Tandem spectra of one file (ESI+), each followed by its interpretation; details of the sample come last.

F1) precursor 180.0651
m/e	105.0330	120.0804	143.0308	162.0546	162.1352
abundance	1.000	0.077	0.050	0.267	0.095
label	C7H5O+ (loss of C2H5NO2)	-	-	C9H8NO2+ (loss of H2O)	-
Annotation: Tentatively Hippuric acid, O=C(O)CNC(=O)c1ccccc1 (C9H9NO3, [M+H]+). Class: Benzene and substituted derivatives. Retention 7.1 min.
Candidates for C9H9NO3 [M+H]+, with the chance of each: Hippuric acid, O=C(O)CNC(=O)c1ccccc1, p=0.58; not listed, p=0.42

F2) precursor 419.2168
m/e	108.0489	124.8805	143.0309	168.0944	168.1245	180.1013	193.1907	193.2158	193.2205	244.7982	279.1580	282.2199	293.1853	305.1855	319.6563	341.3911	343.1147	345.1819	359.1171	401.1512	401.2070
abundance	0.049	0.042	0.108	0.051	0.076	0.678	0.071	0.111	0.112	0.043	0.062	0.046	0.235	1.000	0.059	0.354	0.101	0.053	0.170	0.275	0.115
label	-	-	-	-	-	C10H14NO2+	-	-	-	-	C16H23O4+	C20H28N+	C16H25N2O3+	C17H25N2O3+	-	-	-	-	-	-	C22H29N2O5+ (loss of H2O)
Annotation: Best ion formula, uncertain: C22H31N2O6+. Retention 7.3 min.

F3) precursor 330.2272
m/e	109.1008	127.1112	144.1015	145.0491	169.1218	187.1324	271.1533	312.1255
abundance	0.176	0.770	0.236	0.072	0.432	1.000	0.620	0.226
label	C8H13+	C8H15O+	C7H14NO2+	C6H9O4+	C10H17O2+	C10H19O3+	C14H23O5+ (loss of C3H9N)	-
Annotation: Tentatively the lipid CAR 10:1;O (C17H31NO5, [M+H]+). Retention 7.6 min.

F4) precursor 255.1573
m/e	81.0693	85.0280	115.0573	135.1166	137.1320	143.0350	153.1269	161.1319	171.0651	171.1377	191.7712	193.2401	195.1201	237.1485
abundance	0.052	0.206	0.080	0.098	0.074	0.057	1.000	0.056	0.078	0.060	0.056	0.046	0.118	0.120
label	C6H9+	C4H5O2+	-	C10H15+	C10H17+	-	C10H17O+	C12H17+ (loss of C2H6O4)	C8H11O4+ (loss of C6H12)	C10H19O2+ (loss of C4H4O2)	-	-	-	C14H21O3+ (loss of H2O)
Annotation: Best ion formula, uncertain: C14H23O4+. Retention 7.7 min.

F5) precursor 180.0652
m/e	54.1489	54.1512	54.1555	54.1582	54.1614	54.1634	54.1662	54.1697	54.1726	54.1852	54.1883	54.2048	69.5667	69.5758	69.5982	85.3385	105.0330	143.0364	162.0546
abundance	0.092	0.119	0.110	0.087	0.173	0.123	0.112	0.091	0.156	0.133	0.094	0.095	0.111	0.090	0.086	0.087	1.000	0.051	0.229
label	-	-	-	-	-	-	-	-	-	-	-	-	-	-	-	-	C7H5O+ (loss of C2H5NO2)	-	C9H8NO2+ (loss of H2O)
Annotation: Ion C9H10NO3+, likely [M+H]+ of C9H9NO3; structure open. Retention 7.9 min.
Candidates for C9H9NO3 [M+H]+, with the chance of each: Hippuric acid, O=C(O)CNC(=O)c1ccccc1, p=0.48; not listed, p=0.52

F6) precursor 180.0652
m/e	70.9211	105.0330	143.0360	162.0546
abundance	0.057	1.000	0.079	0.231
label	-	C7H5O+ (loss of C2H5NO2)	-	C9H8NO2+ (loss of H2O)
Annotation: Tentatively Hippuric acid, O=C(O)CNC(=O)c1ccccc1 (C9H9NO3, [M+H]+). Class: Benzene and substituted derivatives. Retention 7.9 min.
Candidates for C9H9NO3 [M+H]+, with the chance of each: Hippuric acid, O=C(O)CNC(=O)c1ccccc1, p=0.59; not listed, p=0.41

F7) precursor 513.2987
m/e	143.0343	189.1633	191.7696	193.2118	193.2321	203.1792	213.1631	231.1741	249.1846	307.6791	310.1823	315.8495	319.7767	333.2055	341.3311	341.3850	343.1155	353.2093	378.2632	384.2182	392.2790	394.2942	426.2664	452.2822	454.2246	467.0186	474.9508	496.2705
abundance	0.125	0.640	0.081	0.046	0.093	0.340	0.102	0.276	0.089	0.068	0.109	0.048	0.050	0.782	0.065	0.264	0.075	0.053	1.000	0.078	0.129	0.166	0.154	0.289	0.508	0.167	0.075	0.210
label	C6H7O4+	C14H21+	-	-	-	C15H23+	C16H21+	C16H23O+	C16H25O2+	-	C17H28NO2S+	-	-	C20H29O4+	-	-	-	-	C22H36NO4+	C20H34NO4S+	C23H38NO4+	C23H40NO4+	C23H40NO4S+ (loss of C3H5NO2)	C25H42NO4S+ (loss of CH3NO2)	C23H36NO6S+ (loss of C3H9N)	-	-	C26H42NO6S+ (loss of NH3)
Annotation: Best ion formula, uncertain: C26H45N2O6S+. Retention 7.9 min.

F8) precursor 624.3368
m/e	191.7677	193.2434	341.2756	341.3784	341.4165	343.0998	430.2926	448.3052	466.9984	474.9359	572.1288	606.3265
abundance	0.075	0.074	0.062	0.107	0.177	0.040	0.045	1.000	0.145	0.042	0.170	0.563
label	-	-	-	-	-	-	C26H40NO4+	C26H42NO5+	-	-	-	C32H48NO10+ (loss of H2O)
Annotation: Best ion formula, uncertain: C32H50NO11+. Retention 8.0 min.

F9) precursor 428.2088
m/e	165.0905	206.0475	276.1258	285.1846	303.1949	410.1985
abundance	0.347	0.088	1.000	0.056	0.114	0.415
label	C10H13O2+	C7H12NO4S+	C12H22NO4S+	C19H25O2+	C19H27O3+	C21H32NO5S+ (loss of H2O)
Annotation: Ion C21H34NO6S+, likely [M+H]+ of C21H33NO6S; structure open. Class: Benzopyrans. Retention 8.2 min.
Candidates for C21H33NO6S [M+H]+, with the chance of each: Cc1c(C)c2c(c(C)c1O)CCC(C)(CCCC(C)C(=O)NCCS(=O)(=O)O)O2 (in silico), p=0.17; not listed, p=0.83

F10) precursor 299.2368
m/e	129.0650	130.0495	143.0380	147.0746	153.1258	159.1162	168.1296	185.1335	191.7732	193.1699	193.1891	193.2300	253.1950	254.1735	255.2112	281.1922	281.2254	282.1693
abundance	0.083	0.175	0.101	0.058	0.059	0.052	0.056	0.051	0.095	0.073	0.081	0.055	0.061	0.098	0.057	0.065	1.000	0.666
label	-	-	-	-	-	C12H15+	-	-	-	-	-	-	C19H25+ (loss of C2H6O)	-	-	-	C21H29+ (loss of H2O)	-
Annotation: Best ion formula, uncertain: C21H31O+. Retention 8.3 min.
Candidates for C21H30O [M+H]+, with the chance of each: CC(=O)C1CCC2C3CC=C4C=CCCC4(C)C3CCC12C, p=0.12; CC(=O)C1=CC=C2C3CCC4CCCCC4(C)C3CCC12C, p=0.05; not listed, p=0.83

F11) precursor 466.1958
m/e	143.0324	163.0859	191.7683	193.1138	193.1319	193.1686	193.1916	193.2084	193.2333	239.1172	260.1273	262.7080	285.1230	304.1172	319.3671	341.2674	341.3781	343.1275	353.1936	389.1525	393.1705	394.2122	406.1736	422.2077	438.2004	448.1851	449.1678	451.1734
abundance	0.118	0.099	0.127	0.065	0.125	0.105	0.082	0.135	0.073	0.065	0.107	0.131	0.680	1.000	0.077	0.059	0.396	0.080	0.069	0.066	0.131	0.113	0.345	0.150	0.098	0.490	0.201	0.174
label	C4H5N3O3+•	C9H11N2O+	-	-	-	C12H21N2+	-	-	-	C15H15N2O+	C15H18NO3+	-	C16H17N2O3+	C16H18NO5+	-	-	-	C18H19N2O5+	-	-	-	C23H28N3O3+ (loss of C2O3)	C23H24N3O4+ (loss of C2H4O2)	C24H28N3O4+ (loss of CO2)	C24H28N3O5+ (loss of CO)	C25H26N3O5+ (loss of H2O)	-	C24H25N3O6+•
Annotation: Best ion formula, uncertain: C25H28N3O6+. Retention 8.3 min.
Candidates for C25H27N3O6 [M+H]+, with the chance of each: Uroerythrin, C=CC1=C(C)C(=O)N=C1C=c1[nH]c(=Cc2[nH]c(O)c(C)c2CCC(=O)O)c(CCC(=O)O)c1C, p=0.37; C=CC1=C(C)C(=Cc2[nH]c(C=C3NC(=O)C(C)=C3CCC(=O)O)c(CCC(=O)O)c2C)NC1=O, p=0.28; not listed, p=0.35

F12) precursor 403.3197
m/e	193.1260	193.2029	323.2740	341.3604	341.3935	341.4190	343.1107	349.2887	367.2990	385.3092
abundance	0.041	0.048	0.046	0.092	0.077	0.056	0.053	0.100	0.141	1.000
label	-	-	-	-	-	-	-	C26H37+ (loss of 3 H2O)	C26H39O+ (loss of 2 H2O)	C26H41O2+ (loss of H2O)
Annotation: Ion C26H43O3+, likely [M+H]+ of C26H42O3; structure open. Retention 8.3 min.
Candidates for C26H42O3 [M+H]+, with the chance of each: CC(=O)C12CCCCC1CC1C3CC(C)C4(O)CC(O)CCC4(C)C3CCC12C, p=0.15; CC(CCCC(C)(C)O)C1CCC2C(=CC=C3CC(O)CCC3=O)CCCC21C, p=0.09; not listed, p=0.76

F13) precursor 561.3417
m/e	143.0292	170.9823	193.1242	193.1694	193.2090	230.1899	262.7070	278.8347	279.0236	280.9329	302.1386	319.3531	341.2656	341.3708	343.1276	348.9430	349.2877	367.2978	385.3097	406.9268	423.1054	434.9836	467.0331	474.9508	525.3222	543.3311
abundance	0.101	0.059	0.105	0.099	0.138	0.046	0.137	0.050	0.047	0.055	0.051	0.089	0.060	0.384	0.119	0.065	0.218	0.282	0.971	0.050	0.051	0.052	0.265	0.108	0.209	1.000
label	-	-	-	-	-	-	-	-	-	-	-	-	-	-	-	-	C26H37+	C26H39O+	C26H41O2+	-	-	-	-	-	-	C32H47O7+ (loss of H2O)
Annotation: Ion C32H49O8+, likely [M+H]+ of C32H48O8; structure open. Retention 8.3 min.

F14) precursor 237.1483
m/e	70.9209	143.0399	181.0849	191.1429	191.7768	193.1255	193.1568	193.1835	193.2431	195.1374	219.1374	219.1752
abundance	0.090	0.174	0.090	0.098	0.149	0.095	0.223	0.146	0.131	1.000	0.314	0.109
label	-	-	C10H13O3+ (loss of C4H8)	C13H19O+ (loss of CH2O2)	-	-	-	-	-	C12H19O2+ (loss of C2H2O)	C14H19O2+ (loss of H2O)	-
Annotation: Best ion formula, uncertain: C14H21O3+. This spectrum alone may not be enough to confirm it. Retention 8.4 min.

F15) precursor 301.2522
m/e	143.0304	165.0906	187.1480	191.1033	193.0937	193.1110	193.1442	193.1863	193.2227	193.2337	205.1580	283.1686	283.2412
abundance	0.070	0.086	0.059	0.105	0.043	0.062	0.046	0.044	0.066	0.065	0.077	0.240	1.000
label	-	-	C14H19+	-	-	-	-	-	-	-	C14H21O+ (loss of C7H12)	-	C21H31+ (loss of H2O)
Annotation: The ion is C21H33O+. Retention 8.5 min.
Candidates, with the chance of each: 3alpha-hydroxy-5alpha-pregnan-20-one, CC(=O)C1CCC2C3CCC4CC(O)CCC4(C)C3CCC12C as [M+H-H2O]+, p=0.30; 5alpha-Pregn-2-en-20-one, CC(=O)C1CCC2C3CCC4CC=CCC4(C)C3CCC12C as [M+H]+, p=0.19; CC1CC2(C)C(CCC3C4=C(CCC32)C(C)(C)CC4)CC1=O as [M+H]+, p=0.06; not listed, p=0.45

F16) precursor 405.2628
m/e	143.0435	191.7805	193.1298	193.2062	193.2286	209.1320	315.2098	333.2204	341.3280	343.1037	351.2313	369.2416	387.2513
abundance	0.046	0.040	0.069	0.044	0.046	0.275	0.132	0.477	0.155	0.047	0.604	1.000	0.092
label	-	-	-	-	-	C16H17+	C24H27+ (loss of H10O5)	C24H29O+ (loss of H8O4)	-	-	C24H31O2+ (loss of 3 H2O)	C24H33O3+ (loss of 2 H2O)	C24H35O4+ (loss of H2O)
Annotation: Ion C24H37O5+, likely [M+H]+ of C24H36O5; structure open. Class: Steroids and steroid derivatives. Retention 8.6 min.
Candidates for C24H36O5 [M+H]+, with the chance of each: 12alpha-hydroxy-3,7-diketocholanic acid, CC(CCC(=O)O)C1CCC2C3C(=O)CC4CC(=O)CCC4(C)C3CC(O)C12C, p=0.12; 3alpha,12alpha-Dihydroxy-6-oxo-5beta-chol-7-en-24-oic Acid, CC(CCC(=O)O)C1CCC2C3=CC(=O)C4CC(O)CCC4(C)C3CC(O)C21C, p=0.06; not listed, p=0.82

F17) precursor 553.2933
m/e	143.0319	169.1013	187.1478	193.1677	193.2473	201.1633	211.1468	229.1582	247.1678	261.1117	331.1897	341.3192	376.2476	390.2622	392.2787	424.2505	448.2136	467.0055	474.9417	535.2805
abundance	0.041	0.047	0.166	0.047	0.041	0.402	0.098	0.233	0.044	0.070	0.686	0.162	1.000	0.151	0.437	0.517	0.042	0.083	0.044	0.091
label	-	C13H13+	C14H19+	-	-	C15H21+	C16H19+	C16H21O+	C16H23O2+	C15H17O4+	C20H27O4+	C25H41+	C22H34NO4+	C23H36NO4+	C23H38NO4+	C23H38NO4S+	C24H34NO5S+	-	-	C28H43N2O6S+ (loss of H2O)
Annotation: Best ion formula, uncertain: C28H45N2O7S+. Retention 8.6 min.

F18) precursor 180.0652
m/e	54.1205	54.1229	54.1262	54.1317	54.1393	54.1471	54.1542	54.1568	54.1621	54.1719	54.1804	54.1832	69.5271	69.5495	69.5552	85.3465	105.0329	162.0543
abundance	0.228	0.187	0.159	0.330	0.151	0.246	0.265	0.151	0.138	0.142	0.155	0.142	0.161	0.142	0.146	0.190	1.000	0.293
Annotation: Tentatively Hippuric acid, O=C(O)CNC(=O)c1ccccc1 (C9H9NO3, [M+H]+). Some main peaks are unassigned, so the spectrum may be mixed. Retention 8.7 min.

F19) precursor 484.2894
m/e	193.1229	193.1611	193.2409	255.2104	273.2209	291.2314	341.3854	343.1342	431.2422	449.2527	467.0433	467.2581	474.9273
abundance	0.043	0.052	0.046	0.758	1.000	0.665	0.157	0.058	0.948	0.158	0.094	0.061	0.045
label	-	-	-	C19H27+	C19H29O+	C19H31O2+	-	-	C25H35O6+ (loss of 2 H2O + NH3)	C25H37O7+ (loss of H2O + NH3)	-	-	-
Annotation: Tentatively Androsterone glucuronide, CC12CCC3C(CCC4CC(OC5OC(C(=O)O)C(O)C(O)C5O)CCC43C)C1CCC2=O or a related isomer (C25H38O8, [M+NH4]+). Class: Steroids and steroid derivatives. Retention 8.7 min.
Candidates for C25H38O8 [M+NH4]+, with the chance of each: Androsterone glucuronide, CC12CCC3C(CCC4CC(OC5OC(C(=O)O)C(O)C(O)C5O)CCC43C)C1CCC2=O, p=0.55; 5alpha-dihydrotestosterone 17-O-(beta-glucuronate), CC12CCC(=O)CC1CCC1C2CCC2(C)C(OC3OC(C(=O)O)C(O)C(O)C3O)CCC12, p=0.13; CC12CCC3C(CCC4CC(OC(=O)C5OC(O)C(O)C(O)C5O)CCC43C)C1CCC2=O, p=0.07; not listed, p=0.25

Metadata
Organism or sample type: Homo sapiens
Acquired on: LTQ Orbitrap
Material: urine
Time: 48 h
Method: positive ionization, DDA, LTQ Orbitrap
Treatment: bilberry (Vaccinium myrtillus) supplement
Project: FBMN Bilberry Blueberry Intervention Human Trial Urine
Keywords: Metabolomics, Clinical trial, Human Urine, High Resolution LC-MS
